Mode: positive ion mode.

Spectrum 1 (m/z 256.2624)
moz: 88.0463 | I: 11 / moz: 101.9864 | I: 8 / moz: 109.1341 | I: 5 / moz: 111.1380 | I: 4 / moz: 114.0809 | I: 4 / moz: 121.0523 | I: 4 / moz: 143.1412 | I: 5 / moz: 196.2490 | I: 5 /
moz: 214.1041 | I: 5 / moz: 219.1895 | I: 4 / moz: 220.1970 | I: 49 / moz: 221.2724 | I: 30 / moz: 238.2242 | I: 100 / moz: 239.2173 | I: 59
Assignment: Tentative composition C16H34NO+. This scan alone may not settle the call. Some main peaks are unassigned, so the spectrum may be mixed. Retention 34.2 min.

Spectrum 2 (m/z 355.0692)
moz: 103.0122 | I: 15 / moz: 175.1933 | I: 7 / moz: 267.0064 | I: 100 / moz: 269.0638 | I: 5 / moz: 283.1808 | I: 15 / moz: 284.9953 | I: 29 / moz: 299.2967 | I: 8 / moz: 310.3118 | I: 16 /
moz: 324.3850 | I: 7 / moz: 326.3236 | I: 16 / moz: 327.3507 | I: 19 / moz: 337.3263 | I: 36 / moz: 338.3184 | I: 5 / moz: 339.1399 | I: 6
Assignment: Reads as siloxane background ion. This scan alone may not settle the call. Confidence 0.93. Retention 34.2 min.

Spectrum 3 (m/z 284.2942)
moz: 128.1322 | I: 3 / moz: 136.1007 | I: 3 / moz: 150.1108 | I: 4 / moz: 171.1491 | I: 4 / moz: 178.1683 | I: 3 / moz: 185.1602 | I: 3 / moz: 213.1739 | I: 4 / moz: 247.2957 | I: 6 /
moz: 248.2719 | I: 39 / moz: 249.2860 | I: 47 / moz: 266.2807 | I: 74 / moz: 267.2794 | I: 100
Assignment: Tentative composition C18H38NO+. This scan alone may not settle the call. Some main peaks are unassigned, so the spectrum may be mixed. Retention 34.3 min.

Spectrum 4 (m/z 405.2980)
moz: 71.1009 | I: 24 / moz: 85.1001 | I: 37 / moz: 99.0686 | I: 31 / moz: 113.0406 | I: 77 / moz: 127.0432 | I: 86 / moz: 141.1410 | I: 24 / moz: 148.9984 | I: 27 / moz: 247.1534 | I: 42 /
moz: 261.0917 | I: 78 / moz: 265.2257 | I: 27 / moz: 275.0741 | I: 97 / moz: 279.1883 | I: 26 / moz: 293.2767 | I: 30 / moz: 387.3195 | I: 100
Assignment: Tentative composition C25H41O4+. This scan alone may not settle the call. Some main peaks are unassigned, so the spectrum may be mixed. Retention 34.4 min.

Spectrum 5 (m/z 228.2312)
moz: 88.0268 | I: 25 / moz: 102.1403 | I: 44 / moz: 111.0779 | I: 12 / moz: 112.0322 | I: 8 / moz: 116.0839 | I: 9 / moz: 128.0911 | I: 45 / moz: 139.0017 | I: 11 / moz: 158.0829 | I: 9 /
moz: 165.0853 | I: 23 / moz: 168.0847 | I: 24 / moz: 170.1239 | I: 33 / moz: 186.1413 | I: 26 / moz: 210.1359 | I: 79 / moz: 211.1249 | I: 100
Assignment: Tentative composition C14H30NO+. This scan alone may not settle the call. Some main peaks are unassigned, so the spectrum may be mixed. Retention 34.5 min.

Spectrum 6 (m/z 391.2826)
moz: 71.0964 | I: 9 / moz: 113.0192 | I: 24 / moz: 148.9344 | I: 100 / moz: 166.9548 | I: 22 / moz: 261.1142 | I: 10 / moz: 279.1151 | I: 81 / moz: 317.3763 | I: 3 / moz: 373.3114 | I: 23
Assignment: Tentative composition C24H39O4+. This scan alone may not settle the call. Some main peaks are unassigned, so the spectrum may be mixed. Retention 34.5 min.

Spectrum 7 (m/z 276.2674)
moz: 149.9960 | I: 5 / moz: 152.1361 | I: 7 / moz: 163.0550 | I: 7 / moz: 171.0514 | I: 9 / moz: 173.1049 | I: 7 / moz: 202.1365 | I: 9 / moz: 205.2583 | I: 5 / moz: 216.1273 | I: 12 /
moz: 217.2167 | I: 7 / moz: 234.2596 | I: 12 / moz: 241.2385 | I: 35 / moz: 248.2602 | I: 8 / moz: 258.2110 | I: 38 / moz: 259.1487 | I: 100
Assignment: Composition C19H34N+; not identified further. This scan alone may not settle the call. Some main peaks are unassigned, so the spectrum may be mixed. Retention 34.5 min.

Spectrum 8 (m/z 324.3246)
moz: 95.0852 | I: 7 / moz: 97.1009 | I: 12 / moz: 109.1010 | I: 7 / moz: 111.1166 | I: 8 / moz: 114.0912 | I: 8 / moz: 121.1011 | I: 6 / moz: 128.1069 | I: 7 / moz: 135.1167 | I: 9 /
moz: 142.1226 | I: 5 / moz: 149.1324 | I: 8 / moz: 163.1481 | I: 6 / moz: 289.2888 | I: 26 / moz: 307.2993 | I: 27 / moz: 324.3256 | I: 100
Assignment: Ion C21H42NO+, likely [M+H]+ of C21H41NO; structure open. Confidence 0.94. Retention 34.6 min.
Fragment ions: 95.0852 C7H11+; 97.1009 C7H13+; 109.1010 C8H13+; 111.1166 C8H15+; 114.0912 C6H12NO+; 121.1011 C9H13+; 128.1069 C7H14NO+; 135.1167 C10H15+; 142.1226 C8H16NO+; 149.1324 C11H17+; 163.1481 C12H19+; 289.2888 C21H37+ (H2O + NH3 lost); 307.2993 C21H39O+ (NH3 lost); 324.3256 C21H42NO+ precursor

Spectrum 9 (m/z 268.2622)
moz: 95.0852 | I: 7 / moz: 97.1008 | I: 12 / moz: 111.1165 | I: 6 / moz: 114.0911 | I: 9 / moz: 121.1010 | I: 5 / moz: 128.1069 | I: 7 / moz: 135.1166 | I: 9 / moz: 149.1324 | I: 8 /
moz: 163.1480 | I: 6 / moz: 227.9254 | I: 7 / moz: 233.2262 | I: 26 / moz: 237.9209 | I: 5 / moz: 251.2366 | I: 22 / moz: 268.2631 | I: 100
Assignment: Tentatively the lipid FA 17:1 amide (C17H33NO, [M+H]+). Confidence 0.61. Retention 34.7 min.
Fragment ions: 95.0852 C7H11+; 97.1008 C7H13+; 111.1165 C8H15+; 114.0911 C6H12NO+; 121.1010 C9H13+; 128.1069 C7H14NO+; 135.1166 C10H15+; 233.2262 C17H29+ (H2O + NH3 lost); 251.2366 C17H31O+ (NH3 lost); 268.2631 C17H34NO+ precursor

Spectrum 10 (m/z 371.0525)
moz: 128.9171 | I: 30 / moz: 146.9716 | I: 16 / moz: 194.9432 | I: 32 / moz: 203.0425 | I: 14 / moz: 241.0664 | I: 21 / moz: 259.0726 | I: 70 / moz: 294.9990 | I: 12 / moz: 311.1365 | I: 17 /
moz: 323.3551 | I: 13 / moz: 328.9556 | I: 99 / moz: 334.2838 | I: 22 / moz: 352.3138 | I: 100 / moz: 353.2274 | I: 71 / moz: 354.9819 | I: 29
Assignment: Reads as metal adduct ion. This scan alone may not settle the call. Confidence 0.76. Retention 34.8 min.

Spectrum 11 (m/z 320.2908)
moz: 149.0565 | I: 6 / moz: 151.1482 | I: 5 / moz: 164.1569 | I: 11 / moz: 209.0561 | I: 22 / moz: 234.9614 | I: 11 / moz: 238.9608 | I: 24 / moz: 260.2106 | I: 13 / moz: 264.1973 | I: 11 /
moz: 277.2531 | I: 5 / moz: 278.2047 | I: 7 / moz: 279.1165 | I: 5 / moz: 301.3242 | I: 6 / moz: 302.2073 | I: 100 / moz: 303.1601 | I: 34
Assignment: Tentative composition C19H39NNaO+. Another ion of the same compound would help confirm this. Some main peaks are unassigned, so the spectrum may be mixed. Retention 34.8 min.

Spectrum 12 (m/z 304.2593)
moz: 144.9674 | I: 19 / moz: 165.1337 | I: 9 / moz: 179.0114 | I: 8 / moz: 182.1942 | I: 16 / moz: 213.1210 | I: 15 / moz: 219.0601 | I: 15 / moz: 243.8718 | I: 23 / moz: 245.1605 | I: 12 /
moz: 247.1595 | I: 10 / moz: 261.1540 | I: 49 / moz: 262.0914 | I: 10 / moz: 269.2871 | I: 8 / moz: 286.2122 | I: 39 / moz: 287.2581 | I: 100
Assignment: Tentative composition C18H35NNaO+. Another ion of the same compound would help confirm this. Some main peaks are unassigned, so the spectrum may be mixed. Retention 34.9 min.

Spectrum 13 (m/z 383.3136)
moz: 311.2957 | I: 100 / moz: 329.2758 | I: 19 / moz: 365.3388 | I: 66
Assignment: Composition C23H43O4+; not identified further. This scan alone may not settle the call. Retention 35.0 min.

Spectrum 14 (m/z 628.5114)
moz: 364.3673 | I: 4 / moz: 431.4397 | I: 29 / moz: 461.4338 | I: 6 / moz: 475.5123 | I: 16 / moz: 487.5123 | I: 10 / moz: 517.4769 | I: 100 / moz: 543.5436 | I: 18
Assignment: Reads as inorganic or metal-containing ion. This scan alone may not settle the call. Confidence 0.78. Retention 35.0 min.

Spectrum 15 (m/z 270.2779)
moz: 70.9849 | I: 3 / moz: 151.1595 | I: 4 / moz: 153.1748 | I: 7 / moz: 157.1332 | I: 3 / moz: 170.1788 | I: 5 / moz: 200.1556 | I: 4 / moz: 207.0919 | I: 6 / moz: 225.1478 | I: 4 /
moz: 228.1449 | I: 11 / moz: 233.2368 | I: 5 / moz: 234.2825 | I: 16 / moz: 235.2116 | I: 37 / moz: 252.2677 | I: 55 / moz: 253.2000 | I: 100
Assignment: Tentative composition C17H36NO+. Some main peaks are unassigned, so the spectrum may be mixed. Retention 35.1 min.

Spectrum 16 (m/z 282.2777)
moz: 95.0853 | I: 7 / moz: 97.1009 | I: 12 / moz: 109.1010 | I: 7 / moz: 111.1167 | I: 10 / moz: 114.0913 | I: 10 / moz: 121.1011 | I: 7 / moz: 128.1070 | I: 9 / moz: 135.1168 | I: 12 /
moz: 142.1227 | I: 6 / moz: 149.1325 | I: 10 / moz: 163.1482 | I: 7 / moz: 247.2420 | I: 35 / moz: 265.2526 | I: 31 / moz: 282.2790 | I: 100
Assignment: Tentatively the lipid FA 18:1 amide (C18H35NO, [M+H]+). Confidence 0.61. Retention 35.1 min.
Fragment ions: 95.0853 C7H11+; 97.1009 C7H13+; 109.1010 C8H13+; 111.1167 C8H15+; 114.0913 C6H12NO+; 121.1011 C9H13+; 128.1070 C7H14NO+; 135.1168 C10H15+; 142.1227 C8H16NO+; 149.1325 C11H17+; 247.2420 C18H31+ (H2O + NH3 lost); 265.2526 C18H33O+ (NH3 lost); 282.2790 C18H36NO+ precursor

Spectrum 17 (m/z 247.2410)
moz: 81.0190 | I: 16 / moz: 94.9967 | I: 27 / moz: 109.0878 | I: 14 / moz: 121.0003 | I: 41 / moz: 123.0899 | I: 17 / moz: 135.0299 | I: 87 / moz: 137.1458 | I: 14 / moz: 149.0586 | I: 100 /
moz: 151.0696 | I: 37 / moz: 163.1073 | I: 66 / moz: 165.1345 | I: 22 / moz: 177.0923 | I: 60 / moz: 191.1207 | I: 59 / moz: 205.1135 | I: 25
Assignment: Composition C18H31+; not identified further. This scan alone may not settle the call. Some main peaks are unassigned, so the spectrum may be mixed. Retention 35.2 min.

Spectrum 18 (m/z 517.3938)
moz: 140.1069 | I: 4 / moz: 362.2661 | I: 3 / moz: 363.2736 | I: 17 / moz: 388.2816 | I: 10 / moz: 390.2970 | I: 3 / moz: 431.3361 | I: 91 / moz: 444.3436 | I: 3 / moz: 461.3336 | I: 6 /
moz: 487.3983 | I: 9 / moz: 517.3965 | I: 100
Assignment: Candidate ion formulas, none certain: C26H53N4O6+ 0.27. Retention 35.2 min.

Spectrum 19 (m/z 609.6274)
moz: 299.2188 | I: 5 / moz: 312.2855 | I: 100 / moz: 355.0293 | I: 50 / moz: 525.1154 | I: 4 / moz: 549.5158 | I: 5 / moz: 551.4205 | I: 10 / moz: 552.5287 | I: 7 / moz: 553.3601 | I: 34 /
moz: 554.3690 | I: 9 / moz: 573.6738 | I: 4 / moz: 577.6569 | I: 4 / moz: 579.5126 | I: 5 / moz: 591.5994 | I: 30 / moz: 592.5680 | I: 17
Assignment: Reads as siloxane background ion. This scan alone may not settle the call. Confidence 0.93. Retention 35.3 min.

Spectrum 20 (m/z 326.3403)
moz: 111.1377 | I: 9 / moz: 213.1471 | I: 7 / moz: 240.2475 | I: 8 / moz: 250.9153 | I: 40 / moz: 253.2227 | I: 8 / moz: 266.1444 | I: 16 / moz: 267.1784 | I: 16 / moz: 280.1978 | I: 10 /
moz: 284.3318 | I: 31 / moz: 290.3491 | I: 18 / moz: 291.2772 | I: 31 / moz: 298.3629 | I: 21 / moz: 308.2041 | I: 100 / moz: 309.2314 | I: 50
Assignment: Tentative composition C21H44NO+. This scan alone may not settle the call. Retention 35.5 min.

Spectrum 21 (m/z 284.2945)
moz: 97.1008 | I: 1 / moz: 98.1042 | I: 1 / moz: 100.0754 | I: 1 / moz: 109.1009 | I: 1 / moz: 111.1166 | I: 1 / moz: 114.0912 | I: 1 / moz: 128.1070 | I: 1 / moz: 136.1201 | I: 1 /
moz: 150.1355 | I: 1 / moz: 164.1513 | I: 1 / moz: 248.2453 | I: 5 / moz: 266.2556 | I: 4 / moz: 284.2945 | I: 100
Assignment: Tentative composition C18H38NO+. Retention 35.5 min.

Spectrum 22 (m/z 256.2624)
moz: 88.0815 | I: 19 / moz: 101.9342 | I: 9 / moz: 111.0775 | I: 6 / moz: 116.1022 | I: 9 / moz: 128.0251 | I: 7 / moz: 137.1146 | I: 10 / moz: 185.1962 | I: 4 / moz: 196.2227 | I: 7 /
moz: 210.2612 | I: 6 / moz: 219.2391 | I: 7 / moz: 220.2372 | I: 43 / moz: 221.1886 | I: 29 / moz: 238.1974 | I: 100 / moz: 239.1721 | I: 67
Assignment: Tentative composition C16H34NO+. This scan alone may not settle the call. Some main peaks are unassigned, so the spectrum may be mixed. Retention 35.6 min.

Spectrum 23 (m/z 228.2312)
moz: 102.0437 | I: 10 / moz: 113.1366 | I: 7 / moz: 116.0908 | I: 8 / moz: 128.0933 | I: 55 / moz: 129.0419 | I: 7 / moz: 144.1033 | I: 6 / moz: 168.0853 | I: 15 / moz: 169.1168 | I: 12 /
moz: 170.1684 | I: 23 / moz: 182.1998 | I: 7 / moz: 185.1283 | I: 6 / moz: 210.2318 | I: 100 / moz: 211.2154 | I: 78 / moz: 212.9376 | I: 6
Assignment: Tentative composition C14H30NO+. This scan alone may not settle the call. Some main peaks are unassigned, so the spectrum may be mixed. Retention 35.6 min.

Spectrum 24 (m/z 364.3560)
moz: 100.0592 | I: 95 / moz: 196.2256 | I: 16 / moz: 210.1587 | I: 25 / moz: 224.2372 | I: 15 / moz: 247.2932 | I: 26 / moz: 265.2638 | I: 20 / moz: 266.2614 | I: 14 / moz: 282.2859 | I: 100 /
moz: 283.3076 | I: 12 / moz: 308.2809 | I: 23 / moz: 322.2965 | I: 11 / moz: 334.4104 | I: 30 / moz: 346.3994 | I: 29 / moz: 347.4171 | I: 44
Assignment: Tentative composition C24H46NO+. This scan alone may not settle the call. Retention 35.7 min.

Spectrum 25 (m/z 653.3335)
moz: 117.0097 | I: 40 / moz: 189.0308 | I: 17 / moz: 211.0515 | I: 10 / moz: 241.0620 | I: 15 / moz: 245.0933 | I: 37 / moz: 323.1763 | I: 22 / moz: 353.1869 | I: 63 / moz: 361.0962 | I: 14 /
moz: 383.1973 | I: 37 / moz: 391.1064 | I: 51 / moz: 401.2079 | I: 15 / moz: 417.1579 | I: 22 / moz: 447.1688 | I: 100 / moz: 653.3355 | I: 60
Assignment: Tentative composition C34H55O8P2+. Confidence 0.57. Retention 35.7 min.
Fragment ions: 189.0308 C7H10O4P+; 211.0515 C10H12O3P+; 241.0620 C11H14O4P+; 245.0933 C11H18O4P+; 323.1763 C18H28O3P+; 353.1869 C19H30O4P+; 361.0962 C15H23O6P2+; 383.1973 C20H32O5P+; 391.1064 C16H25O7P2+; 417.1579 C19H31O6P2+; 447.1688 C20H33O7P2+; 653.3355 C34H55O8P2+ precursor

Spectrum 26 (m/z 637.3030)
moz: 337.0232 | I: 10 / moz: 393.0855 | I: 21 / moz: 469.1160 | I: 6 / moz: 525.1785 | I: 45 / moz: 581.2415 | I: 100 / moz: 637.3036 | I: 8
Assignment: Tentative composition C33H51O8P2+. This scan alone may not settle the call. Confidence 0.65. Retention 35.8 min.
Chance of each structure for C33H50O8P2 [M+H]+: CC(C)(C)c1ccc(OP2(=O)OCC3(CO2)COP(=O)(Oc2ccc(C(C)(C)C)cc2C(C)(C)C)OC3)c(C(C)(C)C)c1 (40%); other (60%)
Fragment ions: 337.0232 C11H15O8P2+; 393.0855 C15H23O8P2+; 469.1160 C21H27O8P2+; 525.1785 C25H35O8P2+; 581.2415 C29H43O8P2+ (C4H8 lost); 637.3036 C33H51O8P2+ precursor

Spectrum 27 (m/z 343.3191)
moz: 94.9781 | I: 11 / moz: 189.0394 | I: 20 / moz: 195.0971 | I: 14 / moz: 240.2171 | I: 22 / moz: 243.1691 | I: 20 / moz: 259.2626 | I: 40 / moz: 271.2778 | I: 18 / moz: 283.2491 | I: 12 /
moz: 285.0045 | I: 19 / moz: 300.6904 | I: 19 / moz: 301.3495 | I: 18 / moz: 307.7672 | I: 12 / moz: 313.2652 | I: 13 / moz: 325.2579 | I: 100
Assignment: Tentative composition C21H43O3+. Some main peaks are unassigned, so the spectrum may be mixed. Retention 35.9 min.

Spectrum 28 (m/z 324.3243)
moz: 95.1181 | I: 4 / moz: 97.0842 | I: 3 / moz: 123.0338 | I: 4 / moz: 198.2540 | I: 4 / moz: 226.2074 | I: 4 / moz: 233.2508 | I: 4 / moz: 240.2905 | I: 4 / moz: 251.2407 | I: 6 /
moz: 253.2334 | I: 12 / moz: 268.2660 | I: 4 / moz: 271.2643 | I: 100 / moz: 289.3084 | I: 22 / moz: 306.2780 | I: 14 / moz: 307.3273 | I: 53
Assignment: Tentative composition C21H42NO+. This scan alone may not settle the call. Some main peaks are unassigned, so the spectrum may be mixed. Retention 35.9 min.

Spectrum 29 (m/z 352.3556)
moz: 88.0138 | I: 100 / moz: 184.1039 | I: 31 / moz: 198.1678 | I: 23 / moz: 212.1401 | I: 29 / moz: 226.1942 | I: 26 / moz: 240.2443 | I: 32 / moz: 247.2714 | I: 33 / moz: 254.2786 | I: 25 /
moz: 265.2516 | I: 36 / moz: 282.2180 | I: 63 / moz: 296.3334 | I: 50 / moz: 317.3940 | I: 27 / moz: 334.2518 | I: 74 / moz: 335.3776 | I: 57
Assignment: Tentative composition C23H46NO+. This scan alone may not settle the call. Retention 36.1 min.

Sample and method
Organism: Homo sapiens
MS platform: LTQ Orbitrap Velos
Material: Calu-3 2B4 cells
Treatment: MERS-CoV delta35 mutant infection
Time: 18 hours
Method: lipidomics, positive mode
Study: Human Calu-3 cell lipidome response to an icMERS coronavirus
